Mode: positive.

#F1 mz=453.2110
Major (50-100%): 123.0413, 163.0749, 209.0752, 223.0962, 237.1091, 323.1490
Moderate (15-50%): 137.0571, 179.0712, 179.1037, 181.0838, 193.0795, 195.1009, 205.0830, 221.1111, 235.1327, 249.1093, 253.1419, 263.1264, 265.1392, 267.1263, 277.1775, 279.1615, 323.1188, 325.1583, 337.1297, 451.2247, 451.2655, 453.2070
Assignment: Ion formula probably C21H34NaO9+. A better scan would help confirm this. Elutes at 677 s.

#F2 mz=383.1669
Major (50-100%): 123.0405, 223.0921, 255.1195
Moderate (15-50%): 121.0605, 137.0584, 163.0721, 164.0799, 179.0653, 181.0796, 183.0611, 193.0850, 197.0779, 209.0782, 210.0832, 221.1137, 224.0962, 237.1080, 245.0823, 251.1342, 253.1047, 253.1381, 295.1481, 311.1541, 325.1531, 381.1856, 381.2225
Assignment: Ion formula probably C17H28NaO8+. A better scan would help confirm this. Elutes at 680 s.

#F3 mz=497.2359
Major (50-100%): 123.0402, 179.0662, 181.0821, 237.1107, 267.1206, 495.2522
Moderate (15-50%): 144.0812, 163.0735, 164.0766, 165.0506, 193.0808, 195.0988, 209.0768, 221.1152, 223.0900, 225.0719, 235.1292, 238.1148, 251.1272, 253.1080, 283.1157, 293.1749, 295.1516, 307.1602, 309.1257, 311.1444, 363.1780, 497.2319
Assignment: Ion formula probably C23H38NaO10+. A better scan would help confirm this. Elutes at 681 s.

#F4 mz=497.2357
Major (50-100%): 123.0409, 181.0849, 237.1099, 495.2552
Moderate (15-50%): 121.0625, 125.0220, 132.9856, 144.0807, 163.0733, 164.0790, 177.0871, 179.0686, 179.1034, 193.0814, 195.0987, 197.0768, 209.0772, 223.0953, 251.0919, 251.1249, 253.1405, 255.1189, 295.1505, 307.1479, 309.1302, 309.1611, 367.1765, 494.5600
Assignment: Ion formula probably C23H38NaO10+. Elutes at 688 s.

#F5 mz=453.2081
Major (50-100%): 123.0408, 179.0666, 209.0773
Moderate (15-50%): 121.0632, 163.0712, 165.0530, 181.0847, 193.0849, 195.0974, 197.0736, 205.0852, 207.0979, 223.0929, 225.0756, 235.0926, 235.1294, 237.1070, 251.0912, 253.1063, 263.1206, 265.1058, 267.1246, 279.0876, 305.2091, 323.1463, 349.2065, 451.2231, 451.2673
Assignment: Likely formula C21H34O9 ([M+Na]+, ion C21H34NaO9+). Elutes at 688 s.

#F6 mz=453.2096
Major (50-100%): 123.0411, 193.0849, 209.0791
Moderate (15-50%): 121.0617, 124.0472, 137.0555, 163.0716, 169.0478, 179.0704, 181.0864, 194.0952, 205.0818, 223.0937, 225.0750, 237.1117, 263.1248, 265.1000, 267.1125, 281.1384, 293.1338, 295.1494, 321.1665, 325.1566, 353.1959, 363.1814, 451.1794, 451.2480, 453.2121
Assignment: Ion formula probably C21H34NaO9+. Elutes at 690 s.

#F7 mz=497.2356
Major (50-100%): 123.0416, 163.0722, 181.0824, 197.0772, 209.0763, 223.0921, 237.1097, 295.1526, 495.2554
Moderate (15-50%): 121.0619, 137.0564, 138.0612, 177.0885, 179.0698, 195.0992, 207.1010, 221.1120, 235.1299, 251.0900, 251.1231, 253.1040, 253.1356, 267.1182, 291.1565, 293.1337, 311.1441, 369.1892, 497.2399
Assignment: Likely formula C23H38O10 ([M+Na]+, ion C23H38NaO10+). A better scan would help confirm this. Elutes at 693 s.

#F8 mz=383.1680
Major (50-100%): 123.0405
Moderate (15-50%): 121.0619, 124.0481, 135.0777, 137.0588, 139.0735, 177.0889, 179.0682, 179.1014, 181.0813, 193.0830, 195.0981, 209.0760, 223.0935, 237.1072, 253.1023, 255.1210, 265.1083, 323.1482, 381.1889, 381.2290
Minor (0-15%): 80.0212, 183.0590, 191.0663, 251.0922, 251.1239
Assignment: Likely formula C17H28O8 ([M+Na]+, ion C17H28NaO8+). A better scan would help confirm this. Elutes at 709 s.

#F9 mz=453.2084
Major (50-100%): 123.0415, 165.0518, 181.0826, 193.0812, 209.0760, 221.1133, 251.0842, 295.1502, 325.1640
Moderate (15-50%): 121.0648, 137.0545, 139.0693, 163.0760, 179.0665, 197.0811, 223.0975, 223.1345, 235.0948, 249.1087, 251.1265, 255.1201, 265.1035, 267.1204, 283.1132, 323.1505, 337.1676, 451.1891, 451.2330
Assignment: Ion formula probably C21H34NaO9+. A better scan would help confirm this. Elutes at 711 s.

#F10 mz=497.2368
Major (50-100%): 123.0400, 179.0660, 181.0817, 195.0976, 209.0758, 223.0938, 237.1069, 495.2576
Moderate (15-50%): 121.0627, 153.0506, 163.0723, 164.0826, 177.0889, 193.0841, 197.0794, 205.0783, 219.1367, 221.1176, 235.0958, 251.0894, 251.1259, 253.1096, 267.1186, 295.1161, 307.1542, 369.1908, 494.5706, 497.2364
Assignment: Composition C23H38NaO10+; not identified further. A better scan would help confirm this. Elutes at 719 s.

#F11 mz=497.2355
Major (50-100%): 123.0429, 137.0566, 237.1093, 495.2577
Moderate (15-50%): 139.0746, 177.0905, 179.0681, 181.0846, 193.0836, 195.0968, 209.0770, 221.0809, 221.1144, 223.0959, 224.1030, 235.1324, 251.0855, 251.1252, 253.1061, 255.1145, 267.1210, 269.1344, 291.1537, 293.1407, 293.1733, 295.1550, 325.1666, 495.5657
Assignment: Ion formula probably C23H38NaO10+. Elutes at 725 s.

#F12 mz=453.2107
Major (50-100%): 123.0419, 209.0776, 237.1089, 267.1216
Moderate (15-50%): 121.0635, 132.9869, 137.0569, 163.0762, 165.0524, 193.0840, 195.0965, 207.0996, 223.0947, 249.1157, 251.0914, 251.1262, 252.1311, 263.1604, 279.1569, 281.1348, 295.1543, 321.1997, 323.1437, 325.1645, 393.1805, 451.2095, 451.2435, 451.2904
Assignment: Likely formula C21H34O9 ([M+Na]+, ion C21H34NaO9+). Elutes at 732 s.

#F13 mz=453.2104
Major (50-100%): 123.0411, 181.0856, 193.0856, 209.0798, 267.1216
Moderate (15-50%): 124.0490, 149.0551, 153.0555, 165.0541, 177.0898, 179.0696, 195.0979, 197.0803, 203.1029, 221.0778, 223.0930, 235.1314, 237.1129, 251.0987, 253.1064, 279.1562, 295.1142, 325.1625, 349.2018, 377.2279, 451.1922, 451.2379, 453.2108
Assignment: Ion formula probably C21H34NaO9+. Elutes at 734 s.

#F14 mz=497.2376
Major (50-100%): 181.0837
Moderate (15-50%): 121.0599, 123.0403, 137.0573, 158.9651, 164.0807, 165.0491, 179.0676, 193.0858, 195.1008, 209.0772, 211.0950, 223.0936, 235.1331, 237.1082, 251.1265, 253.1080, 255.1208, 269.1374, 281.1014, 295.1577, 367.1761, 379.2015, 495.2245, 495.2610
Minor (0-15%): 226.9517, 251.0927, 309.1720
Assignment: Ion formula probably C23H38NaO10+. Elutes at 735 s.

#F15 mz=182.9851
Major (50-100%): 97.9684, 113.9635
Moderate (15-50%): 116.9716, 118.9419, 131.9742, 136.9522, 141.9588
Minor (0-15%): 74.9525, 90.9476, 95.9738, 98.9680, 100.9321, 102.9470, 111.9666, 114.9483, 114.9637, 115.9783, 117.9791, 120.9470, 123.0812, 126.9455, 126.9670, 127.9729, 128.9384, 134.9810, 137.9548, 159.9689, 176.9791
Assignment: Reads as inorganic or metal-containing ion. Elutes at 758 s.

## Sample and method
Instrument: maXis
Run details: material: synthetic N-acyl amide mixture from C11:1 fatty acid; run type: standard; method: LC-MS/MS positive mode, maXis Q-ToF
Study: Synthetic mixtures of acyl amides
Tags: acyl amides, lipid
Repository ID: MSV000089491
